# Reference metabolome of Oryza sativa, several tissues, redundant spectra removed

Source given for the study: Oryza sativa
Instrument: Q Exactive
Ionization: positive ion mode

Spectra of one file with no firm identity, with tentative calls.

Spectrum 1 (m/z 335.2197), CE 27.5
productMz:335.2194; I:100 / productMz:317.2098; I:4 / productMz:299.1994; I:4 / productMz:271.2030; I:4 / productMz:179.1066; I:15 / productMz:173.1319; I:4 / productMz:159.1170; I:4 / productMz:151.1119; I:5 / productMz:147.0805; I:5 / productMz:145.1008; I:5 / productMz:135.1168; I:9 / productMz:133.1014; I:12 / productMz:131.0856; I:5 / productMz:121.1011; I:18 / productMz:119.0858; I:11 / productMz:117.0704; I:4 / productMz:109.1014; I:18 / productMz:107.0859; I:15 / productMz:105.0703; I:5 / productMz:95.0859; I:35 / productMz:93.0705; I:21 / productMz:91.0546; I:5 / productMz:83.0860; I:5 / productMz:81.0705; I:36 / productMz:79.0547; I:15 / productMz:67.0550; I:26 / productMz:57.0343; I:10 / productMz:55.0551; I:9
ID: Likely formula C18H32O4 ([M+Na]+, ion C18H32NaO4+).
Annotated peaks: 335.2194 C18H32NaO4+ (precursor); 317.2098 C18H30NaO3+; 271.2030 C17H28NaO+; 179.1066 C11H15O2+; 173.1319 C13H17+; 159.1170 C12H15+; 151.1119 C10H15O+; 147.0805 C10H11O+; 145.1008 C11H13+; 135.1168 C10H15+; 133.1014 C10H13+; 131.0856 C10H11+; 121.1011 C9H13+; 119.0858 C9H11+; 117.0704 C9H9+; 109.1014 C8H13+; 107.0859 C8H11+; 105.0703 C8H9+; 95.0859 C7H11+; 93.0705 C7H9+; 91.0546 C7H7+; 83.0860 C6H11+; 81.0705 C6H9+; 79.0547 C6H7+; 67.0550 C5H7+; 57.0343 C3H5O+; 55.0551 C4H7+

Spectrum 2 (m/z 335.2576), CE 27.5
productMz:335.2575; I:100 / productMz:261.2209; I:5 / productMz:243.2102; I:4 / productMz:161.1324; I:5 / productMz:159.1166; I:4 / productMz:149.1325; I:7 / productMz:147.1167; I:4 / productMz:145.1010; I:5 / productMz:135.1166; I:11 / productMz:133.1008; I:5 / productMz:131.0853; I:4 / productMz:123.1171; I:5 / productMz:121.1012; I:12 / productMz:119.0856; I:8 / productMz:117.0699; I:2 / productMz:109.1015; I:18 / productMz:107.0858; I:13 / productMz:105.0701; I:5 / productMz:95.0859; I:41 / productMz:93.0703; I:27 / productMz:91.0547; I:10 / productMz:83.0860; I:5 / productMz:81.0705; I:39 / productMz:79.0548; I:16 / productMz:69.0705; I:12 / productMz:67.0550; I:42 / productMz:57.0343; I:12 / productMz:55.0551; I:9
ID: Tentatively the lipid MG 18:3 (C21H36O4, [M+H-H2O]+).
Annotated peaks: 335.2575 C21H35O3+ (precursor); 261.2209 C18H29O+; 243.2102 C18H27+; 161.1324 C12H17+; 159.1166 C12H15+; 149.1325 C11H17+; 147.1167 C11H15+; 145.1010 C11H13+; 135.1166 C10H15+; 133.1008 C10H13+; 131.0853 C10H11+; 123.1171 C9H15+; 121.1012 C9H13+; 119.0856 C9H11+; 117.0699 C9H9+; 109.1015 C8H13+; 107.0858 C8H11+; 105.0701 C8H9+; 95.0859 C7H11+; 93.0703 C7H9+; 91.0547 C7H7+; 83.0860 C6H11+; 81.0705 C6H9+; 79.0548 C6H7+; 69.0705 C5H9+; 67.0550 C5H7+; 57.0343 C3H5O+; 55.0551 C4H7+

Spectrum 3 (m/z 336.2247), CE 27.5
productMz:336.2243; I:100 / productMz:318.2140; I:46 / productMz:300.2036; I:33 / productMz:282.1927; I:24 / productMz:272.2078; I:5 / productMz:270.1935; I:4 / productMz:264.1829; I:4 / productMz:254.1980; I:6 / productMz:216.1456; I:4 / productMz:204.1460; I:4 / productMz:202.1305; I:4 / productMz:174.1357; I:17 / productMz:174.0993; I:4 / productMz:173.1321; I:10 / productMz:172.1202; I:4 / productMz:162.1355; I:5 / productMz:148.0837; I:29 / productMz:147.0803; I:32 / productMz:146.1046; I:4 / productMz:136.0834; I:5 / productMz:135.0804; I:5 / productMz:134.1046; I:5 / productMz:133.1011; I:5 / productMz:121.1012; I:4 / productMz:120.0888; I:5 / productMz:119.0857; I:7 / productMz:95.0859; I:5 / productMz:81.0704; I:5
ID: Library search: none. Formula: undetermined. Losses from the precursor: H2O to 318.2140, 2 H2O to 300.2036, 3 H2O to 282.1927. Low-mass fragments fit 135.0804 C9H11O+, 133.1011 C10H13+, 121.1012 C9H13+, 119.0857 C9H11+, 95.0859 C7H11+, 81.0704 C6H9+.

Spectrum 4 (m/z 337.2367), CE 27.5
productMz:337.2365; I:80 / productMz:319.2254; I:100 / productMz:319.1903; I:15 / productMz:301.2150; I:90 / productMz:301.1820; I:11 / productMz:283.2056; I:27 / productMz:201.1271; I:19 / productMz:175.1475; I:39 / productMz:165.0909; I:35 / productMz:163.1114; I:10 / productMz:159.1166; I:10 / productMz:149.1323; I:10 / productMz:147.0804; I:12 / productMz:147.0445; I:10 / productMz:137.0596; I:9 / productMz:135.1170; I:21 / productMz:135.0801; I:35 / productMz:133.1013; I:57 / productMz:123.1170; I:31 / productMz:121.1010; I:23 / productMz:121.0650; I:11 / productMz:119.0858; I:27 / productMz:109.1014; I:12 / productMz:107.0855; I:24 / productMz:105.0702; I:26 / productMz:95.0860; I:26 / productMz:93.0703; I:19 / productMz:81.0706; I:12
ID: Likely formula C20H32O4 ([M+H]+, ion C20H33O4+).
Annotated peaks: 337.2365 C20H33O4+ (precursor); 283.2056 C20H27O+; 175.1475 C13H19+; 165.0909 C10H13O2+; 163.1114 C11H15O+; 159.1166 C12H15+; 149.1323 C11H17+; 147.0804 C10H11O+; 147.0445 C9H7O2+; 137.0596 C8H9O2+; 135.1170 C10H15+; 135.0801 C9H11O+; 133.1013 C10H13+; 123.1170 C9H15+; 121.1010 C9H13+; 121.0650 C8H9O+; 119.0858 C9H11+; 109.1014 C8H13+; 107.0855 C8H11+; 105.0702 C8H9+; 95.0860 C7H11+; 93.0703 C7H9+; 81.0706 C6H9+

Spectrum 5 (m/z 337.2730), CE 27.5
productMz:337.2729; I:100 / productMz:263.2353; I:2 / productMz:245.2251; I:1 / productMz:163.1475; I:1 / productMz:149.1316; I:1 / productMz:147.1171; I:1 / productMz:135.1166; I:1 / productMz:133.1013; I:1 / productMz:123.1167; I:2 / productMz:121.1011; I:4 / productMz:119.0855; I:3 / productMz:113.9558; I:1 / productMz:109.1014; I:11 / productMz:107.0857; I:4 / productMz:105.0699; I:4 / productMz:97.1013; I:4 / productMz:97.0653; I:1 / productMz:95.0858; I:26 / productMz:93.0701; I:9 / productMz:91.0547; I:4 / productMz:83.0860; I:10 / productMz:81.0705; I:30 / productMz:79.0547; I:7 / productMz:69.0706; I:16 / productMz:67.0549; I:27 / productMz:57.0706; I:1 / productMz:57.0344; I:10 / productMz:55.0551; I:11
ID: Likely the lipid MG 18:2 (C21H38O4, [M+H-H2O]+).
Annotated peaks: 337.2729 C21H37O3+ (precursor); 133.1013 C10H13+; 123.1167 C9H15+; 121.1011 C9H13+; 119.0855 C9H11+; 109.1014 C8H13+; 107.0857 C8H11+; 105.0699 C8H9+; 97.1013 C7H13+; 97.0653 C6H9O+; 95.0858 C7H11+; 93.0701 C7H9+; 91.0547 C7H7+; 83.0860 C6H11+; 81.0705 C6H9+; 79.0547 C6H7+; 69.0706 C5H9+; 67.0549 C5H7+; 57.0706 C4H9+; 57.0344 C3H5O+; 55.0551 C4H7+

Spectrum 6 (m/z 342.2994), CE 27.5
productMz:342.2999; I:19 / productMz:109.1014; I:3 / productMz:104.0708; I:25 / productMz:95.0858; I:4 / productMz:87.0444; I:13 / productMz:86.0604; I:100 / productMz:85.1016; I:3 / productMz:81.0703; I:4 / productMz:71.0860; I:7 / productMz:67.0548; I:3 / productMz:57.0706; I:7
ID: Tentatively GABA-C16:0, CCCCCCCCCCCCCCCC(=O)NCCCC(=O)O or a related isomer (C20H39NO3, [M+H]+).
Annotated peaks: 342.2999 C20H40NO3+ (precursor); 104.0708 C4H10NO2+; 95.0858 C7H11+; 87.0444 C4H7O2+; 86.0604 C4H8NO+; 81.0703 C6H9+; 71.0860 C5H11+; 57.0706 C4H9+
Chance of each structure for C20H39NO3 [M+H]+: 69% GABA-C16:0, CCCCCCCCCCCCCCCC(=O)NCCCC(=O)O; 31% something else

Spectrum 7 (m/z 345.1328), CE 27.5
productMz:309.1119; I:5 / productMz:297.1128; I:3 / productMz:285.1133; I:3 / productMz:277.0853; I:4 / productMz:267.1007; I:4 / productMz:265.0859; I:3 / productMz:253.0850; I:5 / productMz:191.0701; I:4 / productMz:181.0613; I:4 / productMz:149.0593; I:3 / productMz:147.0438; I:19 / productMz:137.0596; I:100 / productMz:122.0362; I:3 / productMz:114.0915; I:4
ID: Likely formula C19H20O6 ([M+H]+, ion C19H21O6+).
Annotated peaks: 309.1119 C19H17O4+; 267.1007 C17H15O3+; 191.0701 C11H11O3+; 147.0438 C9H7O2+; 137.0596 C8H9O2+

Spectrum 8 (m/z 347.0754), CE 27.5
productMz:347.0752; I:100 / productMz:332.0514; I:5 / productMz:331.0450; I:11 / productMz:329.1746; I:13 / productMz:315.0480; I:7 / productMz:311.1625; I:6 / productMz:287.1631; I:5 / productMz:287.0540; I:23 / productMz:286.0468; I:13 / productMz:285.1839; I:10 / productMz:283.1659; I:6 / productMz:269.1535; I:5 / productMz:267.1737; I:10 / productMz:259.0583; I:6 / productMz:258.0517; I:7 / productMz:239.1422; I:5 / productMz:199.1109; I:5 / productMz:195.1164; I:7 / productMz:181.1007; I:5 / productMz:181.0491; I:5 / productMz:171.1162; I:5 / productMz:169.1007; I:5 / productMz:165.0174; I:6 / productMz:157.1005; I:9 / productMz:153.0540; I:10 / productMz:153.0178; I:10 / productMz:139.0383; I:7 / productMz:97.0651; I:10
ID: Likely Syringetin, COc1cc(-c2oc3cc(O)cc(O)c3c(=O)c2O)cc(OC)c1O or a close isomer (C17H14O8, [M+H]+).
Annotated peaks: 347.0752 C17H15O8+ (precursor); 331.0450 C16H11O8+; 287.0540 C15H11O6+; 286.0468 C15H10O6+•; 258.0517 C14H10O5+•; 181.1007 C14H13+; 181.0491 C9H9O4+; 169.1007 C13H13+; 165.0174 C8H5O4+; 153.0540 C8H9O3+; 153.0178 C7H5O4+; 139.0383 C7H7O3+; 97.0651 C6H9O+
Chance of each structure for C17H14O8 [M+H]+: 36% Syringetin, COc1cc(-c2oc3cc(O)cc(O)c3c(=O)c2O)cc(OC)c1O; 8% Eupatolitin, COc1cc2oc(-c3ccc(O)c(O)c3)c(O)c(=O)c2c(O)c1OC; 5% Spinacetin, COc1cc(-c2oc3cc(O)c(OC)c(O)c3c(=O)c2O)ccc1O; 5% Myricetin 3',4'-dimethyl ether, COc1cc(-c2oc3cc(O)cc(O)c3c(=O)c2O)cc(O)c1OC; 4% COc1ccc(-c2oc3cc(O)cc(O)c3c(=O)c2O)c(OC)c1O; 42% something else
